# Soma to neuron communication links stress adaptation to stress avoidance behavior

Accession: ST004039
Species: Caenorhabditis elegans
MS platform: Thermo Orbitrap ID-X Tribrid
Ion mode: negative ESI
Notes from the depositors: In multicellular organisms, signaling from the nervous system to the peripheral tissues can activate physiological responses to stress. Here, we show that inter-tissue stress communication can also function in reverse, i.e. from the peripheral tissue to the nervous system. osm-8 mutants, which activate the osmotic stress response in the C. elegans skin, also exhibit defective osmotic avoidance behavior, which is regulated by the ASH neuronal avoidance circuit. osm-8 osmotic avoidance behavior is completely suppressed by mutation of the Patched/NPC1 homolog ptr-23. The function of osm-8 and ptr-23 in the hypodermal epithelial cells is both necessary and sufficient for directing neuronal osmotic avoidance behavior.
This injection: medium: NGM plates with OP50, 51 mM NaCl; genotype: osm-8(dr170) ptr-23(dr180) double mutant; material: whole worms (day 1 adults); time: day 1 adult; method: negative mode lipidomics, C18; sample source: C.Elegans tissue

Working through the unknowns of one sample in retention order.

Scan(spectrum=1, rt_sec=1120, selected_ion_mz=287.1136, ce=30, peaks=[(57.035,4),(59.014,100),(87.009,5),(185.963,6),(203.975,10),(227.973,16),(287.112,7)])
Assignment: Tentative composition C13H19O7-. (p = 0.56) The spectrum may be mixed.
Peak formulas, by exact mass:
57.035 C3H5O-
59.014 C2H3O2-
87.009 C3H3O3-
287.112 C13H19O7- precursor

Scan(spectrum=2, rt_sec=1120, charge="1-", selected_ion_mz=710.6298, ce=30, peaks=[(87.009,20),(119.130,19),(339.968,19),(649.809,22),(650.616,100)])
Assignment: Tentative composition C43H84NO6-.

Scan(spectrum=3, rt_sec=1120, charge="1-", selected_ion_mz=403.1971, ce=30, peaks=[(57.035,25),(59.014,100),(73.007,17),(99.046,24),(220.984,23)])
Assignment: Tentative composition C19H31O9-. (p = 0.64) The spectrum may be mixed.
Peak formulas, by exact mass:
57.035 C3H5O-
59.014 C2H3O2-
99.046 C5H7O2-

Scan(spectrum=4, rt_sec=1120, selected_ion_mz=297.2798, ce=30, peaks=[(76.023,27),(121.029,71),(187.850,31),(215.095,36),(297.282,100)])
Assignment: Tentative composition C19H37O2-. This scan alone may not settle the call. The spectrum may be mixed.

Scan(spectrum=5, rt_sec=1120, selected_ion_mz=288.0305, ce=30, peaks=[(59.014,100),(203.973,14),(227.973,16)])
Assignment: Tentative formulas, best first: C7H15NO7PS-, score 0.10. The spectrum may be mixed.

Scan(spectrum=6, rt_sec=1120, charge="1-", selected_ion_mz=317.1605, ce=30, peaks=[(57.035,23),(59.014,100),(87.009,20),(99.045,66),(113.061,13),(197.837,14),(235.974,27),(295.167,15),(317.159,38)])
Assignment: Tentative composition C15H25O7-. (p = 0.84).
Peak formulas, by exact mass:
57.035 C3H5O-
59.014 C2H3O2-
87.009 C3H3O3-
99.045 C5H7O2-
113.061 C6H9O2-
317.159 C15H25O7- precursor

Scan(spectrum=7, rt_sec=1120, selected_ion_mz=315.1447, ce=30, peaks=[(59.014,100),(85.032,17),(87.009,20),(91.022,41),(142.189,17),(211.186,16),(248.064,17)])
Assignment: Tentative composition C15H23O7-. This scan alone may not settle the call. (p = 0.88).
Peak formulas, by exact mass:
59.014 C2H3O2-
87.009 C3H3O3-

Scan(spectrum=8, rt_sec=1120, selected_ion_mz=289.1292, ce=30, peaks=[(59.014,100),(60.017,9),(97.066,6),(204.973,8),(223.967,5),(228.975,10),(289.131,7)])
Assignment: Tentative composition C13H21O7-. This scan alone may not settle the call. (p = 0.79) The spectrum may be mixed.
Peak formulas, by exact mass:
59.014 C2H3O2-
97.066 C6H9O-
289.131 C13H21O7- precursor

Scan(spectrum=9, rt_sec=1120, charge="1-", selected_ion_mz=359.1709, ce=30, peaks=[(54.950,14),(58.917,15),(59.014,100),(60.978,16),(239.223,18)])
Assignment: Tentative composition C17H27O8-. (p = 0.64).
Peak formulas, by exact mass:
59.014 C2H3O2-

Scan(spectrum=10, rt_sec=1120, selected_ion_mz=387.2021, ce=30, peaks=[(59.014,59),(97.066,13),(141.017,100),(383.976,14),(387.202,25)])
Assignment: Tentative composition C19H31O8-. This scan alone may not settle the call. Some main peaks are unassigned, so the spectrum may be mixed. The spectrum may be mixed.

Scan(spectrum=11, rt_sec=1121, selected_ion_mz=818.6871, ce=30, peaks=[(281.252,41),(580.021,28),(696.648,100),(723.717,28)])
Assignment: Tentative composition C50H92NO7-. The spectrum may be mixed.

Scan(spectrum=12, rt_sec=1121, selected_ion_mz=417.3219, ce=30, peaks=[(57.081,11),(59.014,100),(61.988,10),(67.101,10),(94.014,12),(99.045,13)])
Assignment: Tentative composition C23H45O6-. (p = 0.65) The spectrum may be mixed.
Peak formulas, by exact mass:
59.014 C2H3O2-
99.045 C5H7O2-

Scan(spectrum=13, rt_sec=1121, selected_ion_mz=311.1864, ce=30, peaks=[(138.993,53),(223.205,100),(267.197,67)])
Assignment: Tentative composition C17H27O5-. This scan alone may not settle the call. The spectrum may be mixed.

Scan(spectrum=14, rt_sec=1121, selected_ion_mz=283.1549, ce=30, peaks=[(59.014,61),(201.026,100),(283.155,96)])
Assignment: Ion formula C15H23O5-; adduct and structure open. This ion alone may not settle the call. The spectrum may be mixed.

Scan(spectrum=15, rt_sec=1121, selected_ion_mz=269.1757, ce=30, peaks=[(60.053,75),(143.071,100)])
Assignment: Ion formula C15H25O4-; adduct and structure open. This scan alone may not settle the call. (p = 0.97) The spectrum may be mixed.
Peak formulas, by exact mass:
143.071 C7H11O3-

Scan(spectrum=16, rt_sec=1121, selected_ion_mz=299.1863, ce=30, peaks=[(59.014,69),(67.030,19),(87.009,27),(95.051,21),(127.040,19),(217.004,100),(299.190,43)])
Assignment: Tentative composition C16H27O5-. This scan alone may not settle the call. (p = 0.71) The spectrum may be mixed.
Peak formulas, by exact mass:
59.014 C2H3O2-
87.009 C3H3O3-
95.051 C6H7O-
127.040 C6H7O3-

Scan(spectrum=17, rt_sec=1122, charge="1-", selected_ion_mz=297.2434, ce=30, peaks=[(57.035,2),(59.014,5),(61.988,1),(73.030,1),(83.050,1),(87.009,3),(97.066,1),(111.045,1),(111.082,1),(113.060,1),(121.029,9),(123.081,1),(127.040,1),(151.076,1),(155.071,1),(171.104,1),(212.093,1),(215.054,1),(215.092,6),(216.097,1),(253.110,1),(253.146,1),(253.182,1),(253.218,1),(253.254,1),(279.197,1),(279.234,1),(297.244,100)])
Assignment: Ion formula C18H33O3-; adduct and structure open. The spectrum may be mixed.

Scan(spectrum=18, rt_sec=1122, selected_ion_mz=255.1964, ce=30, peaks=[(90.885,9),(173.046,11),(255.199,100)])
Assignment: Tentative composition C15H27O3-. This scan alone may not settle the call. The spectrum may be mixed.

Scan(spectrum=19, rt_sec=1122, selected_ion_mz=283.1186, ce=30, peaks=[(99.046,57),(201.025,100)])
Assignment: Tentative composition C14H19O6-. This ion alone may not settle the call. The spectrum may be mixed.
